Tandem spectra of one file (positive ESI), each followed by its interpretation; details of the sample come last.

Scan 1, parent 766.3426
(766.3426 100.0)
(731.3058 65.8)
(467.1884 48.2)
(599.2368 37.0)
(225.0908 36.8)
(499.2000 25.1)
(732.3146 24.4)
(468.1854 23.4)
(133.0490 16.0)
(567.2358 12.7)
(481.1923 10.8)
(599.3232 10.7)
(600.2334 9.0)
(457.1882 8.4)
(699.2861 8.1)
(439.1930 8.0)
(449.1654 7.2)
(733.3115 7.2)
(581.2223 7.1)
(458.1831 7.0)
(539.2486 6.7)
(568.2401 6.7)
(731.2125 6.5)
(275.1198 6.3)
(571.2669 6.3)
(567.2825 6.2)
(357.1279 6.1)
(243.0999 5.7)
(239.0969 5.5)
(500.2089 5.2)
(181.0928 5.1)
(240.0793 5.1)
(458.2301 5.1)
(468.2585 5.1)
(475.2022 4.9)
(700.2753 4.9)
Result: Composition C41H52NO13+; not identified further. Likely class: Prenol lipids. A better scan would help confirm this. Confidence 0.93. tR 5.1 min.
Peak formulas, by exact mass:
  133.0490 = C5H9O4+
  225.0908 = C15H13O2+
  240.0793 = C18H10N+
  243.0999 = C15H15O3+
  357.1279 = C27H17O+
  449.1654 = C19H29O12+
  458.1831 = C24H28NO8+
  468.1854 = C22H30NO10+
  468.2585 = C24H38NO8+
  481.1923 = C20H33O13+
  539.2486 = C27H39O11+
  568.2401 = C27H38NO12+ (loss of C14H14O)
  571.2669 = C35H39O7+ (loss of C6H13NO6)
  581.2223 = C28H37O13+ (loss of C13H15N)
  599.2368 = C31H37NO11+•
  599.3232 = C34H47O9+ (loss of C7H5NO4)
  600.2334 = C35H36O9+•
  699.2861 = C36H45NO13+•
  700.2753 = C39H42NO11+ (loss of C2H10O2)
  731.3058 = C41H47O12+ (loss of H2O + NH3)
  732.3146 = C41H48O12+•
  733.3115 = C40H47NO12+•
  766.3426 = precursor

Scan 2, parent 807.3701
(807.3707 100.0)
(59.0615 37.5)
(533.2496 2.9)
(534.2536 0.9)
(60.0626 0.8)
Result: Tentative composition C43H55N2O13+. Another ion of the same compound would help confirm this. Confidence 0.79. tR 5.1 min.
Peak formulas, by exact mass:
  59.0615 = C2H7N2+
  807.3707 = precursor

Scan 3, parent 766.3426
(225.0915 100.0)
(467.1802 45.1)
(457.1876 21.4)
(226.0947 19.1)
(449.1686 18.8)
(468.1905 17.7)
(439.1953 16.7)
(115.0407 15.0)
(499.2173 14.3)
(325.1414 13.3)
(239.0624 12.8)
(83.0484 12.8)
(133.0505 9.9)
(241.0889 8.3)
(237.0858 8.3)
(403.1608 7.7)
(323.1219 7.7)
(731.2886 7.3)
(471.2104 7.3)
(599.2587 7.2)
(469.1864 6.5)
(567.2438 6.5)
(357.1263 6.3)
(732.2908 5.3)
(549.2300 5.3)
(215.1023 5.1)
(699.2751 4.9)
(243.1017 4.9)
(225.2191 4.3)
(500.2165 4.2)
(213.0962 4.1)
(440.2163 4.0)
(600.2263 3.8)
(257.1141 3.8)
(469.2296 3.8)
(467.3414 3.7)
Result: Composition C41H52NO13+; not identified further. Likely class: Prenol lipids. A better scan would help confirm this. Confidence 0.94. tR 5.1 min.
Peak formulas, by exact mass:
  83.0484 = C5H7O+
  133.0505 = C5H9O4+
  213.0962 = C7H17O7+
  225.0915 = C15H13O2+
  243.1017 = C15H15O3+
  325.1414 = C20H21O4+
  357.1263 = C27H17O+
  403.1608 = C18H27O10+
  439.1953 = C22H31O9+
  457.1876 = C25H29O8+
  467.1802 = C22H29NO10+•
  468.1905 = C30H28O5+•
  499.2173 = C24H35O11+
  549.2300 = C28H37O11+
  567.2438 = C28H39O12+ (loss of C13H13NO)
  699.2751 = C40H43O11+ (loss of CH9NO2)

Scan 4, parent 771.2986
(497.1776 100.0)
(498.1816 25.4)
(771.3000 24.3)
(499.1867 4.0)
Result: Likely formula C41H48O13 ([M+Na]+, ion C41H48NaO13+). Likely class: Prenol lipids. Another ion of the same compound would help confirm this. Confidence 0.86. tR 5.1 min.

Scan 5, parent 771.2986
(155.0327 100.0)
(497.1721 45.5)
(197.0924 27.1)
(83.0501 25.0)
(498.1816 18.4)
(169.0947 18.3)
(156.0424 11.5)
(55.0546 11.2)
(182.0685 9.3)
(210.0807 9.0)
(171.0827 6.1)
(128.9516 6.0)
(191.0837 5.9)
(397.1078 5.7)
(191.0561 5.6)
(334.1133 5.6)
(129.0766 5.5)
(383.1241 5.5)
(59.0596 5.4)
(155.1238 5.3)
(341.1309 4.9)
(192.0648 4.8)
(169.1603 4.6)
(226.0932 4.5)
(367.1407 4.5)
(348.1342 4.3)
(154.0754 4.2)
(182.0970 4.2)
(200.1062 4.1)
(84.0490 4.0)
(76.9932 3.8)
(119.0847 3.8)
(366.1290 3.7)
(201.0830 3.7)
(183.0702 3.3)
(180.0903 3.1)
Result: Likely formula C41H48O13 ([M+Na]+, ion C41H48NaO13+). Likely class: Prenol lipids. Another ion of the same compound would help confirm this. Confidence 0.87. tR 5.1 min.
Peak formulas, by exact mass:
  55.0546 = C4H7+
  83.0501 = C5H7O+
  156.0424 = C7H8O4+•
  191.0561 = C7H11O6+
  197.0924 = C12H14NaO+
  367.1407 = C18H23O8+
  383.1241 = C23H20NaO4+

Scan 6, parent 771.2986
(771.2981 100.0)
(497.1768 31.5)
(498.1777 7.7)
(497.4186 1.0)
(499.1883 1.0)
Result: Likely formula C41H48O13 ([M+Na]+, ion C41H48NaO13+). Likely class: Prenol lipids. Another ion of the same compound would help confirm this. Confidence 0.86. tR 5.1 min.

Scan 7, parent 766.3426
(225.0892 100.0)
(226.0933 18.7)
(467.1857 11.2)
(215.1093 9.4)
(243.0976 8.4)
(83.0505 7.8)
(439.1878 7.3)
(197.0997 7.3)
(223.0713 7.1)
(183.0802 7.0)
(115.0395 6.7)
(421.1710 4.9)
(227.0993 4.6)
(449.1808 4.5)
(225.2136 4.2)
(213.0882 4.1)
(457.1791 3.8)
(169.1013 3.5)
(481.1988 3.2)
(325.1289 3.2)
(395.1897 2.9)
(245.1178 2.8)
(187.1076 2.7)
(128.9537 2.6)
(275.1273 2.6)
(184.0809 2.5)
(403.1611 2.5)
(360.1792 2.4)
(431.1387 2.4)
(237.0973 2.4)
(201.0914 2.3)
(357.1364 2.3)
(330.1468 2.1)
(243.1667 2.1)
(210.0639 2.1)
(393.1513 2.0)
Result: Likely formula C41H48O13 ([M+NH4]+, ion C41H52NO13+). tR 5.1 min.

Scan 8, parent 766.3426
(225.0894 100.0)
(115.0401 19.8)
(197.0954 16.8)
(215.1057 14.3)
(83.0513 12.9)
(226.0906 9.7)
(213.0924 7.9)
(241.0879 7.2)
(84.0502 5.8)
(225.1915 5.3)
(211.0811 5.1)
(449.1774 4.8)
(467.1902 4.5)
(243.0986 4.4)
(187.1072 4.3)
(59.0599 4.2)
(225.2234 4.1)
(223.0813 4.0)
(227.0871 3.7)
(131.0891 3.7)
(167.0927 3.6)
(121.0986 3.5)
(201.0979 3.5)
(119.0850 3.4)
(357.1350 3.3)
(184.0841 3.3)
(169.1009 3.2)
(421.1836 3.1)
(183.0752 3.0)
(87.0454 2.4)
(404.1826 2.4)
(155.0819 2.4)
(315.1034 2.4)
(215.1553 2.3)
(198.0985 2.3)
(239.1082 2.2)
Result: Likely formula C41H48O13 ([M+NH4]+, ion C41H52NO13+). Likely class: Prenol lipids. Confidence 0.89. tR 5.1 min.
Peak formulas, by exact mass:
  115.0401 = C5H7O3+
  197.0954 = C14H13O+
  211.0811 = C7H15O7+
  213.0924 = C14H13O2+
  215.1057 = C14H15O2+
  223.0813 = C8H15O7+
  225.0894 = C15H13O2+
  449.1774 = C23H29O9+
  467.1902 = C23H31O10+
Chance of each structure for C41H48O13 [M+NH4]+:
  0.31 Chlorajaponol, (rel)-, CC=C(C)C(=O)OCC1(O)C2CC2C2(C)C1CC1=C(COC(=O)CCC(=O)OC)C(=O)OC13C1C(=C(C)C(=O)OC)C(=O)C(O)C4(C)C1=C(CC32)C1CC14
  0.06 COC(=O)CCC(=O)OCC1=C2CC3C(O)(COC(=O)C=C(C)C)C4CC4C3(C)C3CC4=C5C(C(=C(C)C(=O)OC)C(=O)C(O)C5(C)C5CC45)C23OC1=O (in silico)
  0.63 something else

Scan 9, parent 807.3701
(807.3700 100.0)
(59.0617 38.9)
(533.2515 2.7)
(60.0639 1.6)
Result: Tentative composition C43H55N2O13+. Another ion of the same compound would help confirm this. tR 5.2 min.

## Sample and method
Sample origin: Sarcandra glabra
Acquired on: 6520B Q-TOF LC/MS
Study design: Library of MS/MS spectra of lindenane sesquiterpenoid standards isolated from Sarcandra glabra. Each run is a single purified compound, so there is no comparative experimental design.
Preparation in this study: Purified compound standards analysed by LC-MS/MS on an Agilent 6520B Q-TOF in positive ion mode.
Material: lindenane sesquiterpenoid standard, formula C40H46O13
Run type: standard
Study: Lindenane sesquiterpenoids from Sarcandra glabra
